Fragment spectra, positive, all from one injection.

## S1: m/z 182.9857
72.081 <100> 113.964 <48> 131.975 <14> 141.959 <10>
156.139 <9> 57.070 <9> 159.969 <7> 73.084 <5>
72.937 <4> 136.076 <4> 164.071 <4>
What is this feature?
Reads as iron adduct ion (FeC5H7N2O2+). Observed at 189 s.

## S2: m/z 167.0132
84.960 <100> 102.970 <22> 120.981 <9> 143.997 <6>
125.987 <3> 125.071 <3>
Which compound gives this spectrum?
Likely inorganic or metal-containing ion. Observed at 190 s.

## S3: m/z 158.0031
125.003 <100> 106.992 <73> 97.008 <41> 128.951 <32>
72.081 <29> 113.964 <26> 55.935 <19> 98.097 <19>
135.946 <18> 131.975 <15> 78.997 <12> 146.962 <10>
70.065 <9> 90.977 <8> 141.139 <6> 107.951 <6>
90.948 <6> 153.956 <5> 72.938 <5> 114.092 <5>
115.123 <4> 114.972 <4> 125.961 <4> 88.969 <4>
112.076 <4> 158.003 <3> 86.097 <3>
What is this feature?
No confident formula. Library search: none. Observed at 190 s.

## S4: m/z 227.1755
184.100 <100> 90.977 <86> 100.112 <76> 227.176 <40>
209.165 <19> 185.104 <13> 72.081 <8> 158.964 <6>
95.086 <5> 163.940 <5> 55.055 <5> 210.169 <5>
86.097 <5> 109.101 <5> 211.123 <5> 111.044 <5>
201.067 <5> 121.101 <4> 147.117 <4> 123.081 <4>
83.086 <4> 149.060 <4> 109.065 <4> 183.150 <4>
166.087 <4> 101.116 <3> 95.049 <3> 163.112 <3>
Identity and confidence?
Ion formula probably C12H23N2O2+. Much of the strong signal is not assigned to this ion. Observed at 191 s.

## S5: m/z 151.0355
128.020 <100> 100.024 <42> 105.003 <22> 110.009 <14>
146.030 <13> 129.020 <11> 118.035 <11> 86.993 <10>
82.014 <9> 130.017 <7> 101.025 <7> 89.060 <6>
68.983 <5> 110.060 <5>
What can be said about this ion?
Reads as magnesium adduct ion (MgC5H7N2O2+). Observed at 191 s.

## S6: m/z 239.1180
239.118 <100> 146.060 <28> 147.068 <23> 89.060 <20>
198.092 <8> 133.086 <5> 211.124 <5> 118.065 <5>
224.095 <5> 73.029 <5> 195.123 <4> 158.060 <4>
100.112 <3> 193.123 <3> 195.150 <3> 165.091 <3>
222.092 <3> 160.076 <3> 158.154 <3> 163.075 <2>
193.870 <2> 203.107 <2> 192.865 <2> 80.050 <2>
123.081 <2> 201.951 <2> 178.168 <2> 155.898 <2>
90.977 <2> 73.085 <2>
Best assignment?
C15H15N2O+; most likely C15H14N2O as [M+H]+. No structure assigned. A better scan would help confirm this. Observed at 192 s.
Candidates for C15H14N2O [M+H]+, with the chance of each: 0.09 1-methyl-3-(pyridin-4-ylmethyl)-3H-indol-2-one, CN1C(=O)C(Cc2ccncc2)c2ccccc21; 0.03 1-methyl-3-(pyridin-3-ylmethyl)-3H-indol-2-one, CN1C(=O)C(Cc2cccnc2)c2ccccc21; 0.88 something else
Peaks: 239.118 = C15H15N2O+ (precursor); 224.095 = C14H12N2O+•; 222.092 = C15H12NO+ (NH3 lost); 211.124 = C14H15N2+ (CO lost); 198.092 = C13H12NO+ (C2H3N lost); 160.076 = C10H10NO+ (C5H5N lost); 158.060 = C10H8NO+ (C5H7N lost); 147.068 = C9H9NO+•; 146.060 = C9H8NO+ (C6H7N lost); 123.081 = C8H11O+; 118.065 = C8H8N+; 80.050 = C5H6N+

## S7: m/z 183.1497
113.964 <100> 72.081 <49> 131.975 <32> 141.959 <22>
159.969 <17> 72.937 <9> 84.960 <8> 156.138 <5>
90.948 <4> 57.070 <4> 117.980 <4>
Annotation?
C10H19N2O+; most likely C10H18N2O as [M+H]+. No structure assigned. Much of the strong signal is not assigned to this ion. Observed at 193 s.

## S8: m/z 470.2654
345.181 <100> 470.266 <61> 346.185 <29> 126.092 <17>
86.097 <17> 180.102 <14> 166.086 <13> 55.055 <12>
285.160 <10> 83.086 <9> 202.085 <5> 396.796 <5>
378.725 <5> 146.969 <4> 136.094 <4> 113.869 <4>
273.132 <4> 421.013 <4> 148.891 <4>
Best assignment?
Ion formula probably C26H36N3O5+. Possibly formed in the source. Observed at 194 s.
Peaks: 470.266 = C26H36N3O5+ (precursor); 345.181 = C19H25N2O4+; 285.160 = C17H21N2O2+; 180.102 = C10H14NO2+; 166.086 = C9H12NO2+; 126.092 = C7H12NO+; 86.097 = C5H12N+; 83.086 = C6H11+; 55.055 = C4H7+

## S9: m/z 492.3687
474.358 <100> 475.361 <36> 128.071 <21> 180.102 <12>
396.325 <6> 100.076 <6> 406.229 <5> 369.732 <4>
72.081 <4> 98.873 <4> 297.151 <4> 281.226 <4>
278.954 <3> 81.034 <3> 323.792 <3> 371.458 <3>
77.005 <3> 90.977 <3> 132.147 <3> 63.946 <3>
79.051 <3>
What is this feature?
C29H50NO5+; most likely C29H49NO5 as [M+H]+. No structure assigned. Class: Steroids and steroid derivatives. Observed at 194 s.
Peaks: 474.358 = C29H48NO4+ (H2O lost); 180.102 = C10H14NO2+; 128.071 = C6H10NO2+; 100.076 = C5H10NO+

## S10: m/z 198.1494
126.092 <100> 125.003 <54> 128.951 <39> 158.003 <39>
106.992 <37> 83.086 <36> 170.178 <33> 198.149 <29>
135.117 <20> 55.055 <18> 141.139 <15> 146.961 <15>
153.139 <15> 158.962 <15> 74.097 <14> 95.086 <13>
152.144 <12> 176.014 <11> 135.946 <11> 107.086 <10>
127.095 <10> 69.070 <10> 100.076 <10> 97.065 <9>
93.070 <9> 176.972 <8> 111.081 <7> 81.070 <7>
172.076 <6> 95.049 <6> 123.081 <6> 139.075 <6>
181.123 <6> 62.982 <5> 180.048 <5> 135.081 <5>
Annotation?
Ion formula probably C11H20NO2+. Much of the strong signal is not assigned to this ion. Observed at 195 s.

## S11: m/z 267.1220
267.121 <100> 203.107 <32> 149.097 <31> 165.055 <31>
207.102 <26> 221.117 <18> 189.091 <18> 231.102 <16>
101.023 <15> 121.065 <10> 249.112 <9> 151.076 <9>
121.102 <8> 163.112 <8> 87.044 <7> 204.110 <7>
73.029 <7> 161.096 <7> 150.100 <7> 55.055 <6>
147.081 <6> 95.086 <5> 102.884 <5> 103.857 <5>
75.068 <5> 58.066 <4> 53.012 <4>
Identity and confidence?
Neutral losses: 2 H2O to 231.102, CH2O2 to 221.117, C2H4O2 to 207.102, CH2O2 + H2O to 203.107. Small ions: 151.076 C9H11O2+, 149.097 C10H13O+, 121.102 C9H13+, 121.065 C8H9O+, 101.023 C4H5O3+, 95.086 C7H11+, 87.044 C4H7O2+, 73.029 C3H5O2+, 58.066 C3H8N+, 55.055 C4H7+. No confident formula. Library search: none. Observed at 195 s.

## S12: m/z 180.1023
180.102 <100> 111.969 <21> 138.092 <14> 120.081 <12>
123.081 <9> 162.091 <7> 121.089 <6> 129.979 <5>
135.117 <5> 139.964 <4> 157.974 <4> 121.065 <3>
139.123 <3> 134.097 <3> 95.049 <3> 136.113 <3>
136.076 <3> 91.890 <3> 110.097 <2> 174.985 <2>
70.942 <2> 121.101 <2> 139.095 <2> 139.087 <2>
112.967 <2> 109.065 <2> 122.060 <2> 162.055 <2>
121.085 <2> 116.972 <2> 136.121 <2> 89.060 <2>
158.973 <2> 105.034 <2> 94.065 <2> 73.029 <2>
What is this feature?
The ion is C10H14NO2+. A better scan would help confirm this. Observed at 197 s.
Candidates for C10H13NO2 [M+H]+, with the chance of each: 0.06 XMC, CNC(=O)Oc1cc(C)cc(C)c1; 0.03 Xylylcarb, CNC(=O)Oc1ccc(C)c(C)c1; 0.03 N-(2,6-dimethylphenyl)-N-hydroxyacetamide, CC(=O)N(O)c1c(C)cccc1C; 0.88 something else
Peaks: 180.102 = C10H14NO2+ (precursor); 162.091 = C10H12NO+ (H2O lost); 138.092 = C8H12NO+ (C2H2O lost); 136.113 = C9H14N+ (CO2 lost); 136.076 = C8H10NO+ (C2H4O lost); 134.097 = C9H12N+ (CH2O2 lost); 123.081 = C8H11O+ (C2H3NO lost); 122.060 = C7H8NO+ (C3H6O lost); 121.101 = C9H13+ (CHNO2 lost); 121.089 = C8H11N+•; 121.065 = C8H9O+ (C2H5NO lost); 120.081 = C8H10N+ (C2H4O2 lost); 110.097 = C7H12N+ (C3H2O2 lost); 109.065 = C7H9O+ (C3H5NO lost); 105.034 = C7H5O+ (C3H9NO lost); 95.049 = C6H7O+ (C4H7NO lost); 94.065 = C6H8N+ (C4H6O2 lost); 73.029 = C3H5O2+

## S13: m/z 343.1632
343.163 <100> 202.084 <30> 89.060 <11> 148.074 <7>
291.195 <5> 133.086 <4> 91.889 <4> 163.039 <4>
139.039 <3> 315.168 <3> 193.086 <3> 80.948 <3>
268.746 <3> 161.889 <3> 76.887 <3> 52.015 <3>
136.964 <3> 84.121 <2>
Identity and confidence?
C17H24N2NaO4+; most likely C17H24N2O4 as [M+Na]+. No structure assigned. Observed at 199 s.
Peaks: 343.163 = C17H24N2NaO4+ (precursor); 315.168 = C16H24N2NaO3+ (CO lost); 202.084 = C10H13NNaO2+; 193.086 = C11H13O3+; 163.039 = C9H7O3+; 148.074 = C7H11NNaO+; 139.039 = C7H7O3+; 52.015 = CH3NNa+

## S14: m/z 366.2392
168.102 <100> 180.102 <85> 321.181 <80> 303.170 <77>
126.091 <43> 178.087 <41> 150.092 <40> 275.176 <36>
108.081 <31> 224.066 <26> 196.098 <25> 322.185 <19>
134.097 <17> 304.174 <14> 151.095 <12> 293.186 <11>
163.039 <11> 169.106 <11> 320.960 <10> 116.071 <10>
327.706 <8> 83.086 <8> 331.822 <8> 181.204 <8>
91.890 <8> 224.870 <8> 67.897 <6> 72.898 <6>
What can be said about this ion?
Neutral losses: C2H7N to 321.181, C3H9NO2 to 275.176. Ranked ion formulas (unconfirmed): C19H32N3O4+ 0.66. If right, neutral C19H31N3O4, [M+H]+. If C19H32N3O4+: main product ions: 321.181 C17H25N2O4+, 303.170 C17H23N2O3+, 293.186 C16H25N2O3+, 275.176 C16H23N2O2+, 196.098 C10H14NO3+, 180.102 C10H14NO2+, 178.087 C10H12NO2+, 168.102 C9H14NO2+, 163.039 C9H7O3+, 150.092 C9H12NO+, 134.097 C9H12N+, 126.091 C7H12NO+, 116.071 C5H10NO2+, 108.081 C7H10N+, 83.086 C6H11+. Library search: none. Observed at 199 s.

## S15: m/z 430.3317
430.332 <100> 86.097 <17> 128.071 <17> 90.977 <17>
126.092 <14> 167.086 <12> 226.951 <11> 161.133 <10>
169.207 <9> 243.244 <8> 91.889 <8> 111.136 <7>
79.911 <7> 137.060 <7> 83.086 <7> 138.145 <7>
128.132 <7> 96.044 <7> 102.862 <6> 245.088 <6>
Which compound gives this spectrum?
Ion formula probably C27H44NO3+. Observed at 199 s.

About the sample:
Species: Homo sapiens
MS platform: Q Exactive
Preparation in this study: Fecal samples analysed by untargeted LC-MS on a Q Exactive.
Material: feces
Clinical group: inflammatory bowel disease
Data set: IBD Stool Samples Metabolomics
